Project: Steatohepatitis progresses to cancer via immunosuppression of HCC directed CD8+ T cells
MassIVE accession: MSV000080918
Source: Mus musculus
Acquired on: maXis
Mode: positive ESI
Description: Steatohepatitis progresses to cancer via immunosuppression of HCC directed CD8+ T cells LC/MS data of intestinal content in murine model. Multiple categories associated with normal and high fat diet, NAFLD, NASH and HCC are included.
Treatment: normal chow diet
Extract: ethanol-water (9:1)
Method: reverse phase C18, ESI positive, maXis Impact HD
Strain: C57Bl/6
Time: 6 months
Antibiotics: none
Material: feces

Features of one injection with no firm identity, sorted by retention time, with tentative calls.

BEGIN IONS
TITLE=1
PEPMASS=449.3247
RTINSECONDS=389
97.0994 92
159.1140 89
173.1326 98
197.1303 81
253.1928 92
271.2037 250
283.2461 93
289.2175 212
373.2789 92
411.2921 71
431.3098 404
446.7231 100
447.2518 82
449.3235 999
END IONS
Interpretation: Tentative composition C27H45O5+.

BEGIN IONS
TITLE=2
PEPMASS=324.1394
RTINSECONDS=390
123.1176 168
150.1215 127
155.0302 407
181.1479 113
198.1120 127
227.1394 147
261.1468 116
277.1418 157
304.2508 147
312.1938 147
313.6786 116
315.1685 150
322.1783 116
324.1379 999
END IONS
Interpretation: Small ions: 150.1215 C5H16N3O2+, 123.1176 C9H15+. No formula scored well. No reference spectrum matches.

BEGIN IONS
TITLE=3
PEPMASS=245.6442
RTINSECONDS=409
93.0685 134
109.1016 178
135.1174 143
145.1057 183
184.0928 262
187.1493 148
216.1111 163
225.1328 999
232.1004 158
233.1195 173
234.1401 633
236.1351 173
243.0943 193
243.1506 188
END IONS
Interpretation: No formula scored well. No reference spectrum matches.

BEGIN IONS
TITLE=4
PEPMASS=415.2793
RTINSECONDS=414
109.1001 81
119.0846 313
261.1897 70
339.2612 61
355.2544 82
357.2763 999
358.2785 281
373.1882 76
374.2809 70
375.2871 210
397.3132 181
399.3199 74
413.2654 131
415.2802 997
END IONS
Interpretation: [M+Na]+ of C24H40O4; probably Deoxycholic acid, CC(CCC(=O)O)C1CCC2C3CCC4CC(O)CCC4(C)C3CC(O)C12C or a near isomer. Likely class: Steroids and steroid derivatives.
Possible structures for C24H40O4 [M+Na]+ (probability): Deoxycholic acid, CC(CCC(=O)O)C1CCC2C3CCC4CC(O)CCC4(C)C3CC(O)C12C: 0.36; CC(CCC(=O)O)C1CCC2C3CCC4CC(O)CCC4(C)C3C(O)CC12C: 0.12; 11beta,12beta-Dihydroxy-5beta-cholan-24-oic Acid, CC(CCC(=O)O)C1CCC2C3CCC4CCCCC4(C)C3C(O)C(O)C12C: 0.08; 1beta,3alpha-Dihydroxy-5beta-cholan-24-oic Acid, CC(CCC(=O)O)C1CCC2C3CCC4CC(O)CC(O)C4(C)C3CCC12C: 0.06; CC(CCC(=O)O)C1CC(O)C2C3CCC4CC(O)CCC4(C)C3CCC12C: 0.05; something else: 0.33
Peak assignments: 415.2802 precursor; 339.2612 C22H36NaO+ loss of C2H4O3; 119.0846 C9H11+; 109.1001 C8H13+

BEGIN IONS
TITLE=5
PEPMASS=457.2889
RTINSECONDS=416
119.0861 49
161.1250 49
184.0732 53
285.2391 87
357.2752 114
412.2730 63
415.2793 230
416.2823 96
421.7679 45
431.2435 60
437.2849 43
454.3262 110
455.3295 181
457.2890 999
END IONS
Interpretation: Losses from the precursor: HF to 437.2849, C2H2O to 415.2793. No formula scored well. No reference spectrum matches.

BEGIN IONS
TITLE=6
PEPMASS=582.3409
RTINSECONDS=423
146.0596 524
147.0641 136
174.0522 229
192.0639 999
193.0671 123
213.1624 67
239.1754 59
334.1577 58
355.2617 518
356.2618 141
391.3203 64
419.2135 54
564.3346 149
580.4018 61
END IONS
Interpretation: Losses from the precursor: H2O to 564.3346. Ranked ion formulas (unconfirmed): C31H52NO7S+ (93% of fragment height). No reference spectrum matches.

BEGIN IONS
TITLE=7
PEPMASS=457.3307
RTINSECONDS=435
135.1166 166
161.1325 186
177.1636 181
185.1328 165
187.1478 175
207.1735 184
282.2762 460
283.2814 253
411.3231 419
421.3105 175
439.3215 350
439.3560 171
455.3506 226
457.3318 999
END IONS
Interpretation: Composition C29H45O4+; not identified further. A better scan would help confirm this.
Peak assignments: 457.3318 precursor; 439.3215 C29H43O3+ loss of H2O; 421.3105 C29H41O2+ loss of 2 H2O; 411.3231 C28H43O2+ loss of CH2O2; 207.1735 C14H23O+; 187.1478 C14H19+; 185.1328 C14H17+; 177.1636 C13H21+; 161.1325 C12H17+; 135.1166 C10H15+

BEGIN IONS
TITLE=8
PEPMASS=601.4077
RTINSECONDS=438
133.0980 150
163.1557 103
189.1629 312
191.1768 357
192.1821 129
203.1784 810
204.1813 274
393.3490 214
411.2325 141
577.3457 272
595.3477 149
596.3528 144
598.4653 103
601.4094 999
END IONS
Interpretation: Tentative composition C36H57O7+. Likely class: Prenol lipids.
Peak assignments: 411.2325 C22H35O7+ loss of C14H22; 393.3490 C29H45+; 203.1784 C15H23+; 191.1768 C14H23+; 189.1629 C14H21+

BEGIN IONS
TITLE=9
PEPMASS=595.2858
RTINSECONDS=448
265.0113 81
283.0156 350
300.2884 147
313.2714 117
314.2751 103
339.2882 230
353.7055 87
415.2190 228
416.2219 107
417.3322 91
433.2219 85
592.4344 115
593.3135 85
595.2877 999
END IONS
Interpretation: Tentative composition C25H49NaO12P+. This ion alone may not settle the call.

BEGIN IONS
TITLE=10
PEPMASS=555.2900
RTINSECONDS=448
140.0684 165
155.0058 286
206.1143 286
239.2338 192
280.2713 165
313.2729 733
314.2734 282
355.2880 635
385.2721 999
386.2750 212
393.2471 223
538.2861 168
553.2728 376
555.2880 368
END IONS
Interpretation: Tentative composition C25H48O11P+. This ion alone may not settle the call.
Peak assignments: 555.2880 precursor; 393.2471 C19H37O8+ loss of C6H11O3P; 385.2721 C18H42O6P+ loss of C7H6O5; 313.2729 C19H37O3+; 239.2338 C16H31O+

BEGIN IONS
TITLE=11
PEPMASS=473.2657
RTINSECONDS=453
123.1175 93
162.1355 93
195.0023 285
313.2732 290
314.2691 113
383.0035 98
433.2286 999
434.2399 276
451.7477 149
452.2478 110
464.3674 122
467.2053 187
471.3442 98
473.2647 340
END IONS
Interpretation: Tentative composition C22H43NaO7P+. This ion alone may not settle the call.
Peak assignments: 473.2647 precursor; 313.2732 C19H37O3+ loss of C3H6NaO4P; 123.1175 C9H15+

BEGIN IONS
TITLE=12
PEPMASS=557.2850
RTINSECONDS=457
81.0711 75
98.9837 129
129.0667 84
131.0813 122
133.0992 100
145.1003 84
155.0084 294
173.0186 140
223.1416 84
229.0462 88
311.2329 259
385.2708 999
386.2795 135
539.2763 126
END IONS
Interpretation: Probably LPG 22:6, C28H45O9P, as [M+H]+.
Peak assignments: 539.2763 C28H44O8P+ loss of H2O; 173.0186 C3H10O6P+; 155.0084 C3H8O5P+; 145.1003 C11H13+; 133.0992 C10H13+; 98.9837 H4O4P+; 81.0711 C6H9+

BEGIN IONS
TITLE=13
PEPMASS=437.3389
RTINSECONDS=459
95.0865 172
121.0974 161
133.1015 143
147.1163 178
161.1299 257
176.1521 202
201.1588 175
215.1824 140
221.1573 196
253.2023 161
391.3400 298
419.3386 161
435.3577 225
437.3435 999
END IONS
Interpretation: Composition C30H45O2+; not identified further. A better scan would help confirm this. Much of the strong signal is not assigned to this ion.

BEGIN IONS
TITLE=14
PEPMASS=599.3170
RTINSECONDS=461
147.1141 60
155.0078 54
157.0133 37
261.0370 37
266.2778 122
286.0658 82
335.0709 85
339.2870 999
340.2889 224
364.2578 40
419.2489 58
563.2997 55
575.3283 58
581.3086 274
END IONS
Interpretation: Probably LPI 18:1, C27H51O12P, as [M+H]+.
Peak assignments: 581.3086 C27H50O11P+ loss of H2O; 419.2489 C21H40O6P+ loss of C6H12O6; 339.2870 C21H39O3+; 335.0709 C9H20O11P+; 155.0078 C3H8O5P+

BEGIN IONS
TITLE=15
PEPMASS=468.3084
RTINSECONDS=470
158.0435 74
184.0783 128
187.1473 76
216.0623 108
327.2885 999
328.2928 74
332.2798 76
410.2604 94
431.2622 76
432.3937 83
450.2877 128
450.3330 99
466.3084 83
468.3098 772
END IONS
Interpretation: Tentative composition C22H47NO7P+. Likely class: Glycerophospholipids.
Peak assignments: 468.3098 precursor; 410.2604 C19H41NO6P+ loss of C3H6O; 332.2798 C18H38NO4+ loss of C4H9O3P; 327.2885 C20H39O3+ loss of C2H8NO4P; 187.1473 C14H19+; 158.0435 C6H8NO4+

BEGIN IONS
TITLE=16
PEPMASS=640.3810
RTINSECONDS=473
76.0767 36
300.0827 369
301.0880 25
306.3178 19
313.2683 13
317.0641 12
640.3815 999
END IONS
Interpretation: Small ions: 76.0767 C3H10NO+. Ranked ion formulas (unconfirmed): C37H54NO8+ (72% of fragment height). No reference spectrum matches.

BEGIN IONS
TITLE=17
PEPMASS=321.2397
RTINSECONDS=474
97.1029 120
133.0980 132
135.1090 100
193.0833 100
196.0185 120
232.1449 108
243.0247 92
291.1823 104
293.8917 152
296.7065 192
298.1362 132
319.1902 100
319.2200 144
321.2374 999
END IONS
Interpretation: Tentative composition C20H33O3+. A better scan would help confirm this.

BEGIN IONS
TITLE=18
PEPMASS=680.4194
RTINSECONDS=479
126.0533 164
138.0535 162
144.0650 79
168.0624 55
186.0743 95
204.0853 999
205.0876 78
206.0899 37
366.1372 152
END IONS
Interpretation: Ranked ion formulas (unconfirmed): C33H62NO13+ (80% of fragment height). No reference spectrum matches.

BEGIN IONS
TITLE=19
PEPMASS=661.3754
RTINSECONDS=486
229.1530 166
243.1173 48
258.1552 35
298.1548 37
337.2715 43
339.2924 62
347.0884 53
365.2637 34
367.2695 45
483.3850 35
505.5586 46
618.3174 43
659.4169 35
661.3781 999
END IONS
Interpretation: Losses from the precursor: C12H20O10 to 337.2715. No formula scored well. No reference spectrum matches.

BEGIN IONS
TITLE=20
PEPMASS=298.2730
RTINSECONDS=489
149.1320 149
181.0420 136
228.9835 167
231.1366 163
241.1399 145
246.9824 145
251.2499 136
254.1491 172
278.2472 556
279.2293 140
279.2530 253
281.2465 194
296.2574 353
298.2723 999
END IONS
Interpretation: Composition C18H36NO2+; not identified further.

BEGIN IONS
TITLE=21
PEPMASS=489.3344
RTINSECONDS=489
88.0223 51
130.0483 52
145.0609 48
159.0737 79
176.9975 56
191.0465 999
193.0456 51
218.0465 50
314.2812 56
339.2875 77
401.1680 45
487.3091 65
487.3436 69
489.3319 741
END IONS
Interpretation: Ranked ion formulas (unconfirmed): C25H49N2O5S+ (70% of fragment height). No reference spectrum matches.

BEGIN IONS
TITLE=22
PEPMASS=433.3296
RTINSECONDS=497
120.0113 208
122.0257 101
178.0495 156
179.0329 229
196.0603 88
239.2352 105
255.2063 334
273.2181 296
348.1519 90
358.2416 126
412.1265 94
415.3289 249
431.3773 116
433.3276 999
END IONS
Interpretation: Tentative composition C27H45O4+.

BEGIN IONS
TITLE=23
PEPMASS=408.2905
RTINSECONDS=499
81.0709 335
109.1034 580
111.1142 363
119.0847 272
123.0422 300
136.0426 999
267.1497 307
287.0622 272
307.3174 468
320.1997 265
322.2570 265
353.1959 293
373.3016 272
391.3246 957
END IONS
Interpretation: Composition C24H42NO2S+; not identified further. A better scan would help confirm this.

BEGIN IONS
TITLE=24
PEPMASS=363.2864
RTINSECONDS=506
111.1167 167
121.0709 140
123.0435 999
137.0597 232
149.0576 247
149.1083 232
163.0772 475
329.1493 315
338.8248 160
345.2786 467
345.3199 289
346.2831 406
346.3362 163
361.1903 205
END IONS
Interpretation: Tentative composition C23H39O3+.

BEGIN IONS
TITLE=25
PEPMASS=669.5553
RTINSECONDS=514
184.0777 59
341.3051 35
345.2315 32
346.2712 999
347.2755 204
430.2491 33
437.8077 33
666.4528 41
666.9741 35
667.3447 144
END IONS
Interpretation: Tentative composition C40H74N2NaO4+. This ion alone may not settle the call.

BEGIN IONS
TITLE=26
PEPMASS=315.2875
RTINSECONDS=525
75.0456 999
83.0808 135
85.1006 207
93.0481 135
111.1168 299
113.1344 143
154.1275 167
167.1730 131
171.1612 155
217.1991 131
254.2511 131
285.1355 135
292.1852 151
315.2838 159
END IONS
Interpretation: Small ions: 111.1168 C8H15+, 85.1006 C6H13+. No formula scored well. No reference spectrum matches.

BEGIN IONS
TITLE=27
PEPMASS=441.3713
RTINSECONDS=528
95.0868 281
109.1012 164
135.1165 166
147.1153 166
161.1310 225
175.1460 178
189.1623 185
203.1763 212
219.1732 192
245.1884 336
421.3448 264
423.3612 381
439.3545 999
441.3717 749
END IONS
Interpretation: Ion C30H49O2+, likely [M+H]+ of C30H48O2; structure open.
Possible structures for C30H48O2 [M+H]+ (probability): Soyaspongenol C, CC1(C)C=CC2(C)CCC3(C)C(=CCC4C5(C)CCC(O)C(C)(CO)C5CCC43C)C2C1: 0.45; Karounidiol, CC1(CO)CCC2(C)CCC3(C)C4=CCC5C(C)(CCC(O)C5(C)C)C4=CCC3(C)C2C1: 0.15; CC1(CO)CCC2(C)CCC3(C)C(=C2C1)C=CC1C2(C)CCC(O)C(C)(C)C2CCC13C: 0.03; something else: 0.37
Peak assignments: 441.3717 precursor; 423.3612 C30H47O+ loss of H2O; 245.1884 C17H25O+ loss of C13H24O; 219.1732 C15H23O+; 203.1763 C15H23+; 189.1623 C14H21+; 175.1460 C13H19+; 161.1310 C12H17+; 147.1153 C11H15+; 135.1165 C10H15+; 109.1012 C8H13+; 95.0868 C7H11+

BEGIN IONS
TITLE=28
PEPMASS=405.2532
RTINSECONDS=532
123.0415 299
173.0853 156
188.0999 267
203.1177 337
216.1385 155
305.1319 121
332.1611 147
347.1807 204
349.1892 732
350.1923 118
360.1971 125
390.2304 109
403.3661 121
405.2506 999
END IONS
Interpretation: Tentative composition C26H33N2O2+. A better scan would help confirm this.
Peak assignments: 405.2506 precursor; 360.1971 C24H26NO2+ loss of C2H7N; 349.1892 C22H25N2O2+ loss of C4H8; 332.1611 C22H22NO2+ loss of C4H11N; 216.1385 C14H18NO+ loss of C12H15NO; 203.1177 C12H15N2O+; 123.0415 C7H7O2+

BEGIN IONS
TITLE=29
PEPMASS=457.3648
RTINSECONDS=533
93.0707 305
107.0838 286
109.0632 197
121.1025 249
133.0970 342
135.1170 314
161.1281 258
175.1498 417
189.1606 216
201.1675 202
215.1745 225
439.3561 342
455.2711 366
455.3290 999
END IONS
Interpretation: Tentative composition C30H49O3+. Much of the strong signal is not assigned to this ion.
